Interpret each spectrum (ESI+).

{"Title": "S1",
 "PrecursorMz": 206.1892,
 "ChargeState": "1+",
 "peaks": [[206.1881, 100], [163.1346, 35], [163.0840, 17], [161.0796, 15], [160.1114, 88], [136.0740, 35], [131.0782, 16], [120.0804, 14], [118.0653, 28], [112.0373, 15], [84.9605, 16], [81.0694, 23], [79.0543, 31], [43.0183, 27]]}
By mass alone: 120.0804 C8H10N+, 81.0694 C6H9+, 79.0543 C6H7+. No formula scored well. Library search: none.

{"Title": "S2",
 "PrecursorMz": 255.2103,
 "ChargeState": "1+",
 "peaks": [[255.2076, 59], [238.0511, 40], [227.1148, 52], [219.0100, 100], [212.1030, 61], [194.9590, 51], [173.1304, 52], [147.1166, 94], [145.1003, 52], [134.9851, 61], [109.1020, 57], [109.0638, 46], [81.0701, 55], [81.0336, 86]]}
By mass alone: 147.1166 C11H15+, 109.1020 C8H13+, 81.0701 C6H9+. No formula scored well. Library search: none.

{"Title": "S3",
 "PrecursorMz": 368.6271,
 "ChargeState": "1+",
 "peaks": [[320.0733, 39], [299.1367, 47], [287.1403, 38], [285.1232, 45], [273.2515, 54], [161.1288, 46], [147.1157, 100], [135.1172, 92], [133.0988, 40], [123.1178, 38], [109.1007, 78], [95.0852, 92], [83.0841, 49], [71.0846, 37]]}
By mass alone: 135.1172 C10H15+, 123.1178 C9H15+, 109.1007 C8H13+, 95.0852 C7H11+, 71.0846 C5H11+. No formula scored well. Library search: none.

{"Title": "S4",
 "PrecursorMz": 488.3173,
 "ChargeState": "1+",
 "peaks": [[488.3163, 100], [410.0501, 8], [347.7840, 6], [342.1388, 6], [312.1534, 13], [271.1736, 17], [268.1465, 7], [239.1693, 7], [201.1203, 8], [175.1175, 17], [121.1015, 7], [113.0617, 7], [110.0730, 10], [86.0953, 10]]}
By mass alone: 121.1015 C9H13+, 86.0953 C5H12N+. No formula scored well. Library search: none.

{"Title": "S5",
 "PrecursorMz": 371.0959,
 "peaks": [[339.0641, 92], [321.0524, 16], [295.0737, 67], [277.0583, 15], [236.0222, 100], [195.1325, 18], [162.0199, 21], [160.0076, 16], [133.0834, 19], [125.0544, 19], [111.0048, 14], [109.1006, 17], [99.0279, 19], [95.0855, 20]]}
By mass alone: 109.1006 C8H13+, 95.0855 C7H11+. No formula scored well. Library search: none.

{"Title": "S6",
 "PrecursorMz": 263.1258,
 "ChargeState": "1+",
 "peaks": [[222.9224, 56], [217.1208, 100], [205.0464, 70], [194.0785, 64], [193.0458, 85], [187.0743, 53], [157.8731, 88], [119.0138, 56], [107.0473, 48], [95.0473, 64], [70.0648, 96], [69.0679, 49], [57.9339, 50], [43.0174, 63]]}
Neutral losses: CH2O2 to 217.1208. By mass alone: 70.0648 C4H8N+, 43.0174 C2H3O+. No formula scored well. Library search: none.

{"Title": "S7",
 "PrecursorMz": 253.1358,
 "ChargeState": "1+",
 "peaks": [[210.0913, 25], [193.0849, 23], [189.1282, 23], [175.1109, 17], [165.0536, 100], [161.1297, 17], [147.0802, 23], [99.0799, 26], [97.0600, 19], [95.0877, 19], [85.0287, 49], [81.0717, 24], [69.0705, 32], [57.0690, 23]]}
By mass alone: 69.0705 C5H9+, 57.0690 C4H9+. No formula scored well. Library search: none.

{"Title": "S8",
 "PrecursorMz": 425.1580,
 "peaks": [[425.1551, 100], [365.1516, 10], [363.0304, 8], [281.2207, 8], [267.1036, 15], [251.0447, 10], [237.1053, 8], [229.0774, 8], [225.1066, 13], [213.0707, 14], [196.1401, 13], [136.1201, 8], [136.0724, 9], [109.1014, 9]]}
By mass alone: 109.1014 C8H13+. No formula scored well. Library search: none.

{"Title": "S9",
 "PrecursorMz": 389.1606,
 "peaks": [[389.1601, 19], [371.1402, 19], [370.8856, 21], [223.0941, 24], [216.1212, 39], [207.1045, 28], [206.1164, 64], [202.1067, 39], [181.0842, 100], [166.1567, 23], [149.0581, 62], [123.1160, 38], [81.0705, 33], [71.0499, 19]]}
By mass alone: 81.0705 C6H9+, 71.0499 C4H7O+. Formula candidates: C22H21N4O3+, score 0.18. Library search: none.

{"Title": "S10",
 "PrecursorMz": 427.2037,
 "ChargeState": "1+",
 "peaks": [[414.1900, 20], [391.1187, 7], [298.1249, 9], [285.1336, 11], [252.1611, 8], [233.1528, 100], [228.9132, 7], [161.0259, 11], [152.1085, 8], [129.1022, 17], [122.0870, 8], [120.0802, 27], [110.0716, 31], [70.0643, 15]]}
By mass alone: 120.0802 C8H10N+, 70.0643 C4H8N+. No formula scored well. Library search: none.

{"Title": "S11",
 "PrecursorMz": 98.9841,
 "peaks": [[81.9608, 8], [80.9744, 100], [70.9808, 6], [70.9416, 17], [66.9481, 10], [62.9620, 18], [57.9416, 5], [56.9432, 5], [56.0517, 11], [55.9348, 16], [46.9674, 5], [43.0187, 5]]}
Reads as inorganic or metal-containing ion.

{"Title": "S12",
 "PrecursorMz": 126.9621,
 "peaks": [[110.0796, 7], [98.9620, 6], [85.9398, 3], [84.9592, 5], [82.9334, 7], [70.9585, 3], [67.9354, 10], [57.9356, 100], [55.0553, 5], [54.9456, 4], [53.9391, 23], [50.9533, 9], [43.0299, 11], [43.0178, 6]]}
Reads as inorganic or metal-containing ion.

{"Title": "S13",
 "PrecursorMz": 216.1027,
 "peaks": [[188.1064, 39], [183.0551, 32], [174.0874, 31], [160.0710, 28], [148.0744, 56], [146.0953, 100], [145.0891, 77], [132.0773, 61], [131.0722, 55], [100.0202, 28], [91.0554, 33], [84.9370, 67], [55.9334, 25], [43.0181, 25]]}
C13H14NO2+; most likely C13H13NO2 as [M+H]+. No structure assigned. Some main peaks are unassigned, so the spectrum may be mixed.

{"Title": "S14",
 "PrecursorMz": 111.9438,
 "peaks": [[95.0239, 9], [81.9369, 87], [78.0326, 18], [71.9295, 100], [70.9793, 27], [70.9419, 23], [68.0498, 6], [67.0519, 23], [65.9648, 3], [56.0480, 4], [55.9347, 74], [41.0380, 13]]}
Reads as inorganic or metal-containing ion.

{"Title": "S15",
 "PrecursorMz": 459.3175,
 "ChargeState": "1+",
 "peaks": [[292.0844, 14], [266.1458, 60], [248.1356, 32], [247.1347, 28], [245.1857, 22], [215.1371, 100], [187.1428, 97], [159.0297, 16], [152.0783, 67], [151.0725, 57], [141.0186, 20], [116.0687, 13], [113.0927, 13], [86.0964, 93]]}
By mass alone: 86.0964 C5H12N+. No formula scored well. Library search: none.

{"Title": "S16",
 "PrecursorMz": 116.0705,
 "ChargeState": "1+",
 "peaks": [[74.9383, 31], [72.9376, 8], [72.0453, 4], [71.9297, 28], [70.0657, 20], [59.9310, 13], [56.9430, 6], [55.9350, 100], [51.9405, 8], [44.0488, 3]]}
The ion is C5H10NO2+. Some main peaks are unassigned, so the spectrum may be mixed.

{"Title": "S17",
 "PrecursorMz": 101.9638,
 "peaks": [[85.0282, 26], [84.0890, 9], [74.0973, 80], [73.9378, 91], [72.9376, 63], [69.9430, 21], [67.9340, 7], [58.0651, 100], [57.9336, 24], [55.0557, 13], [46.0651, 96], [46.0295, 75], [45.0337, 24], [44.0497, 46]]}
No formula scored well. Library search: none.

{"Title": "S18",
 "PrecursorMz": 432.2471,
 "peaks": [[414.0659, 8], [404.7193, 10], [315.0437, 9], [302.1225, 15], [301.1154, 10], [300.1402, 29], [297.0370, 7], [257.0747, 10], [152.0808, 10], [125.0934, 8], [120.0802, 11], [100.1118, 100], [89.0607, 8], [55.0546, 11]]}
By mass alone: 120.0802 C8H10N+, 100.1118 C6H14N+, 89.0607 C4H9O2+, 55.0546 C4H7+. No formula scored well. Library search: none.

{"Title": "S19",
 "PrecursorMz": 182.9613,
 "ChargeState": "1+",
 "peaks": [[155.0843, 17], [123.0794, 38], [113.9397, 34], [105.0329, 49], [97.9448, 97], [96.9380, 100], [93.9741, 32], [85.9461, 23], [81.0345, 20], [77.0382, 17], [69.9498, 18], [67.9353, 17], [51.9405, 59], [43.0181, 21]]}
By mass alone: 43.0181 C2H3O+. No formula scored well. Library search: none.

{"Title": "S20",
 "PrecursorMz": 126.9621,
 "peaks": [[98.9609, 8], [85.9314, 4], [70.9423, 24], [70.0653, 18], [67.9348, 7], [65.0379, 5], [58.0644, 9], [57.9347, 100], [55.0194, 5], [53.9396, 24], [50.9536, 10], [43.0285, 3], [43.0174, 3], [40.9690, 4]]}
Reads as inorganic or metal-containing ion.

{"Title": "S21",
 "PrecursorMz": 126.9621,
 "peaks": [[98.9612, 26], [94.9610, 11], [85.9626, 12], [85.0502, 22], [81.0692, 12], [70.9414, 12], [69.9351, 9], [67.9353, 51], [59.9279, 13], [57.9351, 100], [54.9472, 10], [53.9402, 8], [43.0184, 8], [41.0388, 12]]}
Reads as inorganic or metal-containing ion. This scan alone may not settle the call.

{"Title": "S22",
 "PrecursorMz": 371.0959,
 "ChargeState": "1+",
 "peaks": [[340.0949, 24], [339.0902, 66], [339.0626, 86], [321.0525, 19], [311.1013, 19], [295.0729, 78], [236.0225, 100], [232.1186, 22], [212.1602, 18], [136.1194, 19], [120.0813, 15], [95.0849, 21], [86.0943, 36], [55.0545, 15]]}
By mass alone: 120.0813 C8H10N+, 95.0849 C7H11+, 55.0545 C4H7+. No formula scored well. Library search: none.

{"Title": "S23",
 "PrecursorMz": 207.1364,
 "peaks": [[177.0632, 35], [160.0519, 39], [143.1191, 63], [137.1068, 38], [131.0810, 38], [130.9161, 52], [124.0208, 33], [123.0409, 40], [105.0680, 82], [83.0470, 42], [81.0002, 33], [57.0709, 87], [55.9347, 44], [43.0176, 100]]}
Tentative composition C13H19O2+. This spectrum alone may not be enough to confirm it. Some main peaks are unassigned, so the spectrum may be mixed.

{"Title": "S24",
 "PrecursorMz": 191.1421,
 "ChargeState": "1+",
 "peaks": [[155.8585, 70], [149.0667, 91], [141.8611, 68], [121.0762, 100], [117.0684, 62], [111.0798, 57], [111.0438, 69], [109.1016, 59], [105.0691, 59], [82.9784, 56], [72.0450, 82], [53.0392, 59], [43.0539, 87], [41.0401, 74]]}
By mass alone: 109.1016 C8H13+, 53.0392 C4H5+, 43.0539 C3H7+. No formula scored well. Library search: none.

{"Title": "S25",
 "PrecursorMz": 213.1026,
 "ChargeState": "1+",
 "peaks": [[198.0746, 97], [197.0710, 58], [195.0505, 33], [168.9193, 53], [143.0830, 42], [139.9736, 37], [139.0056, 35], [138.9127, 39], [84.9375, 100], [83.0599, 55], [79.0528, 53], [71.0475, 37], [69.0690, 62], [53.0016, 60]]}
By mass alone: 69.0690 C5H9+. No formula scored well. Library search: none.

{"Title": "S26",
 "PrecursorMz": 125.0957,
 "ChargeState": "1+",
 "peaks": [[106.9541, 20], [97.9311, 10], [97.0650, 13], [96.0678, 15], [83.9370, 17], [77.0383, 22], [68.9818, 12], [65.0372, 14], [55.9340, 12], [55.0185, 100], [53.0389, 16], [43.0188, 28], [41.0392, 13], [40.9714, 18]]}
C8H13O+; most likely C8H12O as [M+H]+. No structure assigned.
Possible structures for C8H12O [M+H]+ (probability): 1,5-Octadien-3-one, C=CC(=O)CC=CCC (0.23) | 3-butylfuran, CCCCc1ccoc1 (0.07) | none of these (0.70)
Assigned peaks: 41.0392 = C3H5+ (C5H8O lost) | 43.0188 = C2H3O+ (C6H10 lost) | 53.0389 = C4H5+ (C4H8O lost) | 55.0185 = C3H3O+ (C5H10 lost) | 77.0383 = C6H5+ (C2H8O lost) | 97.0650 = C6H9O+ (C2H4 lost)

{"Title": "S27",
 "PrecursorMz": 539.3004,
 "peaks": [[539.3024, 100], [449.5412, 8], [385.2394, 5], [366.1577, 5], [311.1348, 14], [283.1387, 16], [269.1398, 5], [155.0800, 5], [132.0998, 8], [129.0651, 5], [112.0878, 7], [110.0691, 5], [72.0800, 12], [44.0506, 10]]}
By mass alone: 72.0800 C4H10N+, 44.0506 C2H6N+. No formula scored well. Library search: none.

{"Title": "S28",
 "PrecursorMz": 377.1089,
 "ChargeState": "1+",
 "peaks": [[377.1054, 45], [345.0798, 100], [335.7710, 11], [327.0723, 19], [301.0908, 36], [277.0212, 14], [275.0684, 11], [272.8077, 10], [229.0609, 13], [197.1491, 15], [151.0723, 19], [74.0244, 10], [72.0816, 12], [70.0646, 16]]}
By mass alone: 74.0244 C2H4NO2+, 72.0816 C4H10N+, 70.0646 C4H8N+. No formula scored well. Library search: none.

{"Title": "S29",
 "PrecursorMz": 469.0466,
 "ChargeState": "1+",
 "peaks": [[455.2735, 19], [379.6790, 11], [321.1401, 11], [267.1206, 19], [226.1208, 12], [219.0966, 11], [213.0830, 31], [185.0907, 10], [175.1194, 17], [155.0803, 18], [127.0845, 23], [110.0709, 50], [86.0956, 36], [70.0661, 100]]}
By mass alone: 86.0956 C5H12N+, 70.0661 C4H8N+. No formula scored well. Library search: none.

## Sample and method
Species: Homo sapiens
Mass spectrometer: 6545 Q-TOF LC/MS
Dataset: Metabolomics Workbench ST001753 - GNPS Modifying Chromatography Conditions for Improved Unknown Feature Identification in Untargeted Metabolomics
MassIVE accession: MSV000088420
